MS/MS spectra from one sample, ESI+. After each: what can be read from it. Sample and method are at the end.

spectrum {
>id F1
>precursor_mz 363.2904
107.086 Th, 102 (C8H11+)
109.065 Th, 214 (C7H9O+)
109.097 Th, 116
123.081 Th, 297 (C8H11O+)
135.079 Th, 103 (C9H11O+)
147.118 Th, 121
165.130 Th, 120
179.143 Th, 999 (C12H19O+)
180.146 Th, 256
193.123 Th, 96 (C12H17O2+)
275.194 Th, 111
307.224 Th, 179 (C19H31O3+)
359.711 Th, 91
363.290 Th, 446 (C23H39O3+ precursor)
}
Tentative composition C23H39O3+. Estimated probability 0.57. Elutes at 13.3 min.

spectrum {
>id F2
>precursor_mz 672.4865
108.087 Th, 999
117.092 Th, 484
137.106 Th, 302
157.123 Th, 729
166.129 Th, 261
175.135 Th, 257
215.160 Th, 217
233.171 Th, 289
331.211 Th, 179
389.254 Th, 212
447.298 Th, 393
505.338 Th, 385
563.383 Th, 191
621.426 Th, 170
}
By mass alone: 157.123 C9H17O2+, 117.092 C6H13O2+. Elutes at 13.6 min.

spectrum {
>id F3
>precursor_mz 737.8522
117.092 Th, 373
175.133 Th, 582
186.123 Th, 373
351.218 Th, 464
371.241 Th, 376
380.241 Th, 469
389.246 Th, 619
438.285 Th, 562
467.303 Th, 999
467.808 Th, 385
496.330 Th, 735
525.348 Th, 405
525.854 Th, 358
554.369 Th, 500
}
By mass alone: 117.092 C6H13O2+. Elutes at 16.1 min.

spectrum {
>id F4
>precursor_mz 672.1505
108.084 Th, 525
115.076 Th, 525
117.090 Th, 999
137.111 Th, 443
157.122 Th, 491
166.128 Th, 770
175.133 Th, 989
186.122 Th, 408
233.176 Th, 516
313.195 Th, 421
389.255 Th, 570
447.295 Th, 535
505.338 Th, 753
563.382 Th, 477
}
By mass alone: 115.076 C6H11O2+. Elutes at 13.6 min.

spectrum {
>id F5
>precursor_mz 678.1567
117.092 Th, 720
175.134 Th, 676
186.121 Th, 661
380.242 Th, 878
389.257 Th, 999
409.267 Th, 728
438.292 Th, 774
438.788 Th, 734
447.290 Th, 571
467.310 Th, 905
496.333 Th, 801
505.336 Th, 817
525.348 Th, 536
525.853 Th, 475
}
By mass alone: 117.092 C6H13O2+. Elutes at 13.7 min.

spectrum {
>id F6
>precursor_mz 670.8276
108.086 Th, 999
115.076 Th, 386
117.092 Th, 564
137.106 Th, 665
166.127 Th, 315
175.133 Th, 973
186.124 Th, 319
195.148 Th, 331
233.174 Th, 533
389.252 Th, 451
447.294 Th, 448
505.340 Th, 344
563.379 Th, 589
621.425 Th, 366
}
By mass alone: 117.092 C6H13O2+, 115.076 C6H11O2+. Elutes at 13.1 min.

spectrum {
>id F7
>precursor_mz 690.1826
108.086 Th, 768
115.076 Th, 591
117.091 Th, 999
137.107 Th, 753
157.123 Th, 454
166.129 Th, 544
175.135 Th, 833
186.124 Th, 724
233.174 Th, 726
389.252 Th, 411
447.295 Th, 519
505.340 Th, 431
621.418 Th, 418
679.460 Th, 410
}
By mass alone: 157.123 C9H17O2+, 137.107 C8H13N2+, 115.076 C6H11O2+. Elutes at 14.1 min.

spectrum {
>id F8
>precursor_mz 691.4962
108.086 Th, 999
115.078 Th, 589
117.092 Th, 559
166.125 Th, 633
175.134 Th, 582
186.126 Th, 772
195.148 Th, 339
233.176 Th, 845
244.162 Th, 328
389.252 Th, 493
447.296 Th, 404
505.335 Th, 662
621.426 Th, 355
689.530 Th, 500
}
By mass alone: 117.092 C6H13O2+. Elutes at 13.8 min.

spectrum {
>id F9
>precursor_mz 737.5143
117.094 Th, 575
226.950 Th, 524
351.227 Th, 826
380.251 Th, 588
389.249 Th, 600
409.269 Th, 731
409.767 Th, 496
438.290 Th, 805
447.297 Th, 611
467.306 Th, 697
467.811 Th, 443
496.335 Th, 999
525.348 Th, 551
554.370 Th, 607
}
No confident match or formula. Elutes at 16.1 min.

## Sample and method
The study covers: Homo sapiens, Rattus norvegicus
MS platform: maXis
Preparation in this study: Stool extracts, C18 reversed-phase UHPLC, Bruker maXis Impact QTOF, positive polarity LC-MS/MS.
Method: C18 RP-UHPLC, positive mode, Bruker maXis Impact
Material: stool
Dataset: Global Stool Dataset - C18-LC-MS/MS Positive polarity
Tags: Stool
MassIVE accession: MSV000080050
